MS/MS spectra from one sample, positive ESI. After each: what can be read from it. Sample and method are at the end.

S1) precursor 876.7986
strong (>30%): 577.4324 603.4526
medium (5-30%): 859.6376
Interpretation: Best ion formula, uncertain: C55H106NO6+. Much of the strong signal is not assigned to this ion. Observed at 1683 s.

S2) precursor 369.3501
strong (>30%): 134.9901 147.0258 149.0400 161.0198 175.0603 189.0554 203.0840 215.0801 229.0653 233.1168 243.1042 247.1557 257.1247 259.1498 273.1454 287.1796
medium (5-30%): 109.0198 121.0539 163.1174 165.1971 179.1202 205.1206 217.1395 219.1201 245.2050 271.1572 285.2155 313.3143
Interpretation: Composition C27H45+; not identified further. This scan alone may not settle the call. Much of the strong signal is not assigned to this ion. Observed at 1684 s.

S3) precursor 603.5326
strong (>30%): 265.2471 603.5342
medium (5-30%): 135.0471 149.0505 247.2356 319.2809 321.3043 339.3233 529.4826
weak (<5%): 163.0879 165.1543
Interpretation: Composition C39H71O4+; not identified further. This scan alone may not settle the call. Much of the strong signal is not assigned to this ion. Observed at 1686 s.

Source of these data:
Acquired on: LTQ Velos ETD
Run type: pooled QC
Method: LC-MS/MS lipidomics, positive mode
Project: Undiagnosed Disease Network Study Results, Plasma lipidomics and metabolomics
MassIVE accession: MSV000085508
